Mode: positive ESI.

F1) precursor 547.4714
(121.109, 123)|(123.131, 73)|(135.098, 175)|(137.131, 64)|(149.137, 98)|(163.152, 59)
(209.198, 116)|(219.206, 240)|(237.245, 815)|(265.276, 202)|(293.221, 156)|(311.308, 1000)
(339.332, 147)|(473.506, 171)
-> Best ion formula, uncertain: C35H63O4+. A better scan would help confirm this. Much of the strong signal is not assigned to this ion. It comes off at 1604 s.

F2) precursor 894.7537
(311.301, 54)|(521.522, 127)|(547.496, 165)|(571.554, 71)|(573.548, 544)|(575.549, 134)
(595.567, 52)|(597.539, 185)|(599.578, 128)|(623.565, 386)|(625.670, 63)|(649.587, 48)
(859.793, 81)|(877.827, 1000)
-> Assigned ions: 599.578 C41H75O2+, 595.567 C38H75O4+. Best ion formula, uncertain: C57H100NO6+. It comes off at 1605 s.

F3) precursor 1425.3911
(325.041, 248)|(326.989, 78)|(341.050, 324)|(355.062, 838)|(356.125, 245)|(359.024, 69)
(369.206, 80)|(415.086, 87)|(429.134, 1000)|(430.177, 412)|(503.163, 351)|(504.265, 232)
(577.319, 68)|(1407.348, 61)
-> Reads as siloxane background ion. A better scan would help confirm this. It comes off at 1609 s.

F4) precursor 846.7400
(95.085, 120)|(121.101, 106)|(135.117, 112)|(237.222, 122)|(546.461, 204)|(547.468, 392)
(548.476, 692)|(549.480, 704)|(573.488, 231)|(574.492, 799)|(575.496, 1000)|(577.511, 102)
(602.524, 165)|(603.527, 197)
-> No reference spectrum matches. No formula scored well. Small ions: 135.117 C10H15+, 121.101 C9H13+, 95.085 C7H11+. It comes off at 1611 s.

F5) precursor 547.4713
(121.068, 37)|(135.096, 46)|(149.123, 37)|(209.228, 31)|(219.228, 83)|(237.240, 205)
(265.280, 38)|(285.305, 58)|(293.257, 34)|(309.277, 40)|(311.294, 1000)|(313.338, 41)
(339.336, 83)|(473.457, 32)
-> Best ion formula, uncertain: C35H63O4+. It comes off at 1613 s.

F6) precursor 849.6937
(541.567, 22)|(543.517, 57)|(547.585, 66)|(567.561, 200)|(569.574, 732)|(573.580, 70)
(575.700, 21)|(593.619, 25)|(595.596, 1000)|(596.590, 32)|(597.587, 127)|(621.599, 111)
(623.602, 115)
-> Best ion formula, uncertain: C53H94NaO6+. A better scan would help confirm this. It comes off at 1615 s.

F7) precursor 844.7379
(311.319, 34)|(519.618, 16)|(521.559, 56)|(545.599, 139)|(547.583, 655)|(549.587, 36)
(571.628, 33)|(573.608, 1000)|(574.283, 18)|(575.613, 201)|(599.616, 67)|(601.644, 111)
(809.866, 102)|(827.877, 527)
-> The ion is C53H98NO6+. A better scan would help confirm this. It comes off at 1617 s.

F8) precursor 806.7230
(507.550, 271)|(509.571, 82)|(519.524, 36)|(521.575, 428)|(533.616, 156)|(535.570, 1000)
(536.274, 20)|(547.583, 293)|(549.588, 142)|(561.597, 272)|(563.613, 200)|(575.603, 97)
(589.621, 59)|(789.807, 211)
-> Best ion formula, uncertain: C50H96NO6+. A better scan would help confirm this. It comes off at 1620 s.

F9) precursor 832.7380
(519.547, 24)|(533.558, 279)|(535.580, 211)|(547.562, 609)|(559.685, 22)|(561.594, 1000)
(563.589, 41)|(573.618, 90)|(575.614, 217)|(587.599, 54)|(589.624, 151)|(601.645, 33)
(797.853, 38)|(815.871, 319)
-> Fragment formulas: 575.614 C40H79O+, 535.580 C37H75O+. Best ion formula, uncertain: C52H98NO6+. It comes off at 1622 s.

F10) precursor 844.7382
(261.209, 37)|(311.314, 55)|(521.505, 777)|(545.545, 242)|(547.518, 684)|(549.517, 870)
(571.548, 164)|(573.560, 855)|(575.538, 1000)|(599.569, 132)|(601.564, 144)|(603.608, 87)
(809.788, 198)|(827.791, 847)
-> Fragments: 603.608 C41H79O2+, 575.538 C38H71O3+, 573.560 C39H73O2+. Best ion formula, uncertain: C53H98NO6+. It comes off at 1626 s.

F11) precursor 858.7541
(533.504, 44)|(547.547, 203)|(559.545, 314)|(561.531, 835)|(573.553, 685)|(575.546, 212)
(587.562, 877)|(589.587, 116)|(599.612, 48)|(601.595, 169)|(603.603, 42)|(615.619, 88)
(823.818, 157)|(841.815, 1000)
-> Fragment formulas: 601.595 C41H77O2+, 599.612 C42H79O+, 587.562 C36H75O5+, 559.545 C38H71O2+, 547.547 C37H71O2+. Best ion formula, uncertain: C54H100NO6+. It comes off at 1627 s.

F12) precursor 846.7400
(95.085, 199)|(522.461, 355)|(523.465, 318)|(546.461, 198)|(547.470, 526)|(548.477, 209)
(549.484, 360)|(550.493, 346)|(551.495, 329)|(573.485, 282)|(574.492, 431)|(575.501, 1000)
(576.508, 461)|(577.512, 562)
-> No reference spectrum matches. No formula scored well. Small ions: 95.085 C7H11+. It comes off at 1628 s.

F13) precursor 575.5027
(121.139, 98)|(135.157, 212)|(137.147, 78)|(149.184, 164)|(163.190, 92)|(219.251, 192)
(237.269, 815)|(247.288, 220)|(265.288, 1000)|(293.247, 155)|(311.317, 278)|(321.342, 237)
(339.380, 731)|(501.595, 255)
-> Peaks explained: 293.247 C19H33O2+, 265.288 C19H37+. Best ion formula, uncertain: C37H67O4+. It comes off at 1633 s.

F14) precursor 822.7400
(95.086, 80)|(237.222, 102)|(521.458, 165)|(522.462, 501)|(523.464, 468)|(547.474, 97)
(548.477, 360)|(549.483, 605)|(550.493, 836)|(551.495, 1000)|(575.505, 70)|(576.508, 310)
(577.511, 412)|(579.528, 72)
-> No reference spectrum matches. No formula scored well. Small ions: 95.086 C7H11+. It comes off at 1634 s.

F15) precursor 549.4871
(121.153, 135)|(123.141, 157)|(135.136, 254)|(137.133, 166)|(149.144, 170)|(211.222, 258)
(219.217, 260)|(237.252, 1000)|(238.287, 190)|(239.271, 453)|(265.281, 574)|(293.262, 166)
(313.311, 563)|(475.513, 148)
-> Best ion formula, uncertain: C35H65O4+. A better scan would help confirm this. It comes off at 1635 s.

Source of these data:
Source: Homo sapiens
Instrument: LTQ Orbitrap Velos
Material: hepatocarcinoma cell line cells
Treatment: Ebola virus infection
Time: 72 h
Extract: chloroform/methanol lipid phase (MPLEx)
Method: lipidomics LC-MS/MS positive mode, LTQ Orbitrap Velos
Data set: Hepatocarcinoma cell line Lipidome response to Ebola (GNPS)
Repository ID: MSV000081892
